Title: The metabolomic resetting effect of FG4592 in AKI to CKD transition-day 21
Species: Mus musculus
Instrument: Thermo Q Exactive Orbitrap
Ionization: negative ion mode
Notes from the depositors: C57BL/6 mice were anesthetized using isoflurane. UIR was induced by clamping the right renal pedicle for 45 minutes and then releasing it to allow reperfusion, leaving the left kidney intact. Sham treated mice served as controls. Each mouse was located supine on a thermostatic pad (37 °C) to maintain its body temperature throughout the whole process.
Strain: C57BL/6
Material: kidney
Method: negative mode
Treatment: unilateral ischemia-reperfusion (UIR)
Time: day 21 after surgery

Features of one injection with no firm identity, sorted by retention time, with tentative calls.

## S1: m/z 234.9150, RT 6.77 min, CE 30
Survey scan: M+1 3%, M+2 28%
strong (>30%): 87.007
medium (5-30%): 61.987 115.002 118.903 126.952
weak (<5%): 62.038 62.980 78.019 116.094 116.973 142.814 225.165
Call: No confident match or formula.

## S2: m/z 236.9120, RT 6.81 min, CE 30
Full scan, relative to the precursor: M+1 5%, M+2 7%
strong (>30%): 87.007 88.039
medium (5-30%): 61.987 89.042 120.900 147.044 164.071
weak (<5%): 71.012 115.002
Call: Unknown.

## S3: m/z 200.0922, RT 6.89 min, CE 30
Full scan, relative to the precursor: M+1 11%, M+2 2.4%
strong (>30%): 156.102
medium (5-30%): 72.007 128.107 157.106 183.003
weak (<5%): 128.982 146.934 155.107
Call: Tentative formulas, best first: C9H14NO4- (score 0.79, explains 58%). The first would be C9H15NO4 as [M-H]-. If C9H14NO4-: fragment formulas: 156.102 C8H14NO2-, 128.107 C7H14NO-, 72.007 C2H2NO2-. Precursor loses CO2 to 156.102.

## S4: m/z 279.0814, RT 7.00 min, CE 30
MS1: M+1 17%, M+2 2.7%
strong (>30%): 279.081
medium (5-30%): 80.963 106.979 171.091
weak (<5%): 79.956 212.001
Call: Tentative formulas, best first: C13H15N2O3S- (score 0.27, explains 100%).

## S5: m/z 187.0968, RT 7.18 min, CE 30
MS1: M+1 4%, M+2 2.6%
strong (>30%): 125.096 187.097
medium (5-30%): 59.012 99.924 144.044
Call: [M-H]- of C9H16O4; best candidate, uncertain: Azelaic acid, O=C(O)CCCCCCCC(=O)O. Class: Fatty Acyls.
Annotated peaks: 59.012: C2H3O2-; 125.096: C8H13O- loss of CH2O3; 187.097: C9H15O4- (precursor)
Structure candidates for C9H16O4 [M-H]-, most likely first: Azelaic acid, O=C(O)CCCCCCCC(=O)O 0.54; 3-ethylheptanedioic acid, CCC(CCCC(=O)O)CC(=O)O 0.06; 3,4-dimethylheptanedioic acid, CC(CCC(=O)O)C(C)CC(=O)O 0.05; not listed 0.35

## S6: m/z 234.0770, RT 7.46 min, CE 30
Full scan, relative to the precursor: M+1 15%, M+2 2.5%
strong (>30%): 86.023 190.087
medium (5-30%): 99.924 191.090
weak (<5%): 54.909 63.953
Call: Ion C12H12NO4-, likely [M-H]- of C12H13NO4; structure open. A better scan would help confirm this.
Annotated peaks: 86.023: C3H4NO2-; 190.087: C11H12NO2- loss of CO2
Structure candidates for C12H13NO4 [M-H]-, most likely first: 2-(2-oxopropanoylamino)-3-phenylpropanoic acid, CC(=O)C(=O)NC(Cc1ccccc1)C(=O)O 0.24; 2-[[(2S)-oxirane-2-carbonyl]amino]-3-phenylpropanoic acid, O=C(O)C(Cc1ccccc1)NC(=O)C1CO1 0.04; 2-(2-carboxyethylideneamino)-3-phenylpropanoic acid, O=C(O)CC=NC(Cc1ccccc1)C(=O)O 0.03; not listed 0.69

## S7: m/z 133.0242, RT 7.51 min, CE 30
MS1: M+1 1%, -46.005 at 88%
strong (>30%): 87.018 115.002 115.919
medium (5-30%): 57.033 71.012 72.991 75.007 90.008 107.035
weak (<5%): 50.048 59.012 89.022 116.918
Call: Precursor loses CH2O2 to 87.018. Fragments with one fitting formula: 75.007 C2H3O3-, 72.991 C2HO3-, 71.012 C3H3O2-, 57.033 C3H5O-.

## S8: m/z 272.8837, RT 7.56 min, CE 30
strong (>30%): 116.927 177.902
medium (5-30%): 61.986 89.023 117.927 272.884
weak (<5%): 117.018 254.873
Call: Reads as inorganic or metal-containing ion.

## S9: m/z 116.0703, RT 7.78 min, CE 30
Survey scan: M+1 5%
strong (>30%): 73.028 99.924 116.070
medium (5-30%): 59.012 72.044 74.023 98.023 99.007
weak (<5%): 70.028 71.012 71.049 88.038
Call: Ion C5H10NO2-, likely [M-H]- of C5H11NO2; structure open.
Annotated peaks: 59.012: C2H3O2- loss of C3H7N; 71.012: C3H3O2- loss of C2H7N; 71.049: C4H7O- loss of CH3NO; 72.044: C3H6NO- loss of C2H4O; 73.028: C3H5O2- loss of C2H5N; 74.023: C2H4NO2- loss of C3H6; 88.038: C3H6NO2- loss of C2H4; 116.070: C5H10NO2- (precursor)

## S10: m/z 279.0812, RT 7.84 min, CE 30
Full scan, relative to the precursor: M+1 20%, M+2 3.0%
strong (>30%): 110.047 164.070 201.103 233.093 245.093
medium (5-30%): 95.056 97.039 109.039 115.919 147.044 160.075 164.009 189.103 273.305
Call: Composition C13H15N2O3S-; not identified further. Class: Carboxylic acids and derivatives.
Annotated peaks: 97.039: C4H5N2O-; 109.039: C5H5N2O-; 147.044: C9H7O2-; 160.075: C10H10NO-; 164.070: C9H10NO2-; 189.103: C11H13N2O- loss of C2H2O2S; 201.103: C12H13N2O- loss of CH2O2S

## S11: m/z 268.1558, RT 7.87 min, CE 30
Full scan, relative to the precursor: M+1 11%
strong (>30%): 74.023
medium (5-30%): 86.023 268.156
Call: Tentative formulas, best first: C11H26NO4S- (score 0.23, explains 78%); C14H22NO4- (score 0.20, explains 66%). Fragments with one fitting formula: 86.023 C3H4NO2-, 74.023 C2H4NO2-. Commonly read as 74.023 (glycinate), though other structures fit.

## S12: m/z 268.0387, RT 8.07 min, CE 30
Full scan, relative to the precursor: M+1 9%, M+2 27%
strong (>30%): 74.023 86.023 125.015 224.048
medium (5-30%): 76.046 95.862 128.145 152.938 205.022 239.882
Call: Tentative formulas, best first: C10H10N3O4S- (score 0.86, explains 72%). The first would be C10H11N3O4S as [M-H]-. If C10H10N3O4S-: assigned ions: 224.048 C9H10N3O2S-, 205.022 C9H5N2O4-, 86.023 C3H4NO2-, 74.023 C2H4NO2-. Precursor loses CO2 to 224.048.

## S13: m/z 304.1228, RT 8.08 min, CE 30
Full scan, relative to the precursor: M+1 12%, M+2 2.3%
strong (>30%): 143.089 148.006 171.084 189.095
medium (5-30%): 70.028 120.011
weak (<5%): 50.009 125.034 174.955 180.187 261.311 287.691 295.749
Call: Tentative formulas, best first: C13H22NO5S- (score 0.40, explains 78%). Fragments with one fitting formula: 70.028 C3H4NO-.

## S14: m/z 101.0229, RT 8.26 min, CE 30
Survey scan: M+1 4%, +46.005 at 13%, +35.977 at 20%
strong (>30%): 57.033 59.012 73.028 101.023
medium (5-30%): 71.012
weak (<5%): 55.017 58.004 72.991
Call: Precursor loses CO to 73.028, CH2O to 71.012, C2H2O to 59.012, CO2 to 57.033. Fragments with one fitting formula: 73.028 C3H5O2-, 71.012 C3H3O2-, 59.012 C2H3O2-, 57.033 C3H5O-.

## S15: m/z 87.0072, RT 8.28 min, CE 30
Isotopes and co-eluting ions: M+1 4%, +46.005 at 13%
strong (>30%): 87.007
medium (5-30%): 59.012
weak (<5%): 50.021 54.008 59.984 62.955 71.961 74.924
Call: Precursor loses CO to 59.012. Fragments with one fitting formula: 59.012 C2H3O2-.

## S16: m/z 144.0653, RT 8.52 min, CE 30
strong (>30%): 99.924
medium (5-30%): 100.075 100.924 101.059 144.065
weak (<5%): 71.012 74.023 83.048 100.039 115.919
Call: Composition C6H10NO3-; not identified further. Some main peaks are unassigned, so the spectrum may be mixed. The spectrum may be mixed.

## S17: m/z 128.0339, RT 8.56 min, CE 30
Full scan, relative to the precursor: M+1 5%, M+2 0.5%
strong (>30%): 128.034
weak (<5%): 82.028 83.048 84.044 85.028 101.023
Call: Best ion formula, uncertain: C5H6NO3-. A better scan would help confirm this.
Annotated peaks: 82.028: C4H4NO- loss of CH2O2; 84.044: C4H6NO- loss of CO2; 85.028: C4H5O2- loss of HNCO; 101.023: C4H5O3- loss of HCN; 128.034: C5H6NO3- (precursor)

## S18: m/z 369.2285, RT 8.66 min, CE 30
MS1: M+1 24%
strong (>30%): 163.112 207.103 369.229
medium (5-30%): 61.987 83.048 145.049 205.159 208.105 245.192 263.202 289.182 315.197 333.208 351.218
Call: Precursor loses H2O to 351.218, 3 H2O to 315.197.

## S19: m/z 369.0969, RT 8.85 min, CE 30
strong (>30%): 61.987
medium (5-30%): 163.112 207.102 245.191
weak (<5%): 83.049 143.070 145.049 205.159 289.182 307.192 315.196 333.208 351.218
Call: Tentative formulas, best first: C12H23N2O7P2- (score 0.28, explains 57%). The spectrum may be mixed.

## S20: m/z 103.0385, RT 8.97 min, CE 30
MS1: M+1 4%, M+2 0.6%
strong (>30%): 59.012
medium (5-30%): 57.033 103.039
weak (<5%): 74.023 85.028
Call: Fragments with one fitting formula: 59.012 C2H3O2-, 57.033 C3H5O-.

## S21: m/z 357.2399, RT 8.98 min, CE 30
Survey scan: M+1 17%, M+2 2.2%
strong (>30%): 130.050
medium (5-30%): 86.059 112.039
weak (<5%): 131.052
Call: Fragments with one fitting formula: 130.050 C5H8NO3-, 112.039 C5H6NO2-, 86.059 C4H8NO-.

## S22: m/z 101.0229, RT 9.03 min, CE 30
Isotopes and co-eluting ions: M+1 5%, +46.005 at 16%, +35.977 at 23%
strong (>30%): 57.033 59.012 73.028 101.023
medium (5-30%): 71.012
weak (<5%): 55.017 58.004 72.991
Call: Precursor loses CO to 73.028, CH2O to 71.012, C2H2O to 59.012, CO2 to 57.033. Fragments with one fitting formula: 73.028 C3H5O2-, 71.012 C3H3O2-, 59.012 C2H3O2-, 57.033 C3H5O-.

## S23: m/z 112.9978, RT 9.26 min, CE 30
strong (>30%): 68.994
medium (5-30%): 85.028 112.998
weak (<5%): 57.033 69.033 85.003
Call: Ion C3HN2O3-, likely [M-H]- of C3H2N2O3; structure open. Some main peaks are unassigned, so the spectrum may be mixed. The spectrum may be mixed.

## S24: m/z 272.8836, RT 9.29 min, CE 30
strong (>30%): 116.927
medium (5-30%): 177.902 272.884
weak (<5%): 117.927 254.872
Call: Reads as inorganic or metal-containing ion.

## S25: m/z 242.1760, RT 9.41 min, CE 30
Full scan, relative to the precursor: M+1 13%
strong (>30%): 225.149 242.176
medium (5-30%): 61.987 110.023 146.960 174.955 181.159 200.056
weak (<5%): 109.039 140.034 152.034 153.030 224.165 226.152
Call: Precursor loses NH3 to 225.149.

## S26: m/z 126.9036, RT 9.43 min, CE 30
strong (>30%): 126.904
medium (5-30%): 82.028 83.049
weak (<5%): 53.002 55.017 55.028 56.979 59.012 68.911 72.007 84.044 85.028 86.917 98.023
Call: Unassigned. The spectrum may be mixed.

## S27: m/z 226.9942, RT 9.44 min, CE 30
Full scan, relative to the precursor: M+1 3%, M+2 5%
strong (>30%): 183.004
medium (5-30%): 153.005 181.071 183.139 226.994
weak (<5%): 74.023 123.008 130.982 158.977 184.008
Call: [M-H]- of C7H4N2O7; best candidate, uncertain: 3,5-Dinitrosalicylic acid, O=C(O)c1cc([N+](=O)[O-])cc([N+](=O)[O-])c1O.
Structure candidates for C7H4N2O7 [M-H]-, most likely first: 3,5-Dinitrosalicylic acid, O=C(O)c1cc([N+](=O)[O-])cc([N+](=O)[O-])c1O 0.52; 4-hydroxy-2,6-dinitrobenzoic acid, O=C(O)c1c([N+](=O)[O-])cc(O)cc1[N+](=O)[O-] 0.07; 4-hydroxy-3,5-dinitrobenzoic acid, O=C(O)c1cc([N+](=O)[O-])c(O)c([N+](=O)[O-])c1 0.05; 2-hydroxy-4,5-dinitrobenzoic acid, O=C(O)c1cc([N+](=O)[O-])c([N+](=O)[O-])cc1O 0.05; 6-hydroxy-2,3-dinitrobenzoic acid, O=C(O)c1c(O)ccc([N+](=O)[O-])c1[N+](=O)[O-] 0.04; not listed 0.27

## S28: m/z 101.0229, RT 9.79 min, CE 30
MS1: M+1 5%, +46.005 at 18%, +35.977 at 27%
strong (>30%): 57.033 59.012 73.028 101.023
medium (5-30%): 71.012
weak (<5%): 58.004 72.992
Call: Precursor loses CO to 73.028, CH2O to 71.012, C2H2O to 59.012, CO2 to 57.033. Fragments with one fitting formula: 73.028 C3H5O2-, 71.012 C3H3O2-, 59.012 C2H3O2-, 57.033 C3H5O-.

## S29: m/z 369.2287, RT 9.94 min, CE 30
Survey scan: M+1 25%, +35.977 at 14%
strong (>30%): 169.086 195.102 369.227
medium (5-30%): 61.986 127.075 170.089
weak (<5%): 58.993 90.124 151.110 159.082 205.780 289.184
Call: [M-H]- of C20H34O6; best candidate, uncertain: TXB2, CCCCCC(O)C=CC1OC(O)CC(O)C1CC=CCCCC(=O)O. Class: Fatty Acyls. A better scan would help confirm this.
Annotated peaks: 127.075: C7H11O2-; 169.086: C9H13O3-; 195.102: C11H15O3-; 369.227: C20H33O6- (precursor)
Structure candidates for C20H34O6 [M-H]-, most likely first: TXB2, CCCCCC(O)C=CC1OC(O)CC(O)C1CC=CCCCC(=O)O 0.65; not listed 0.35
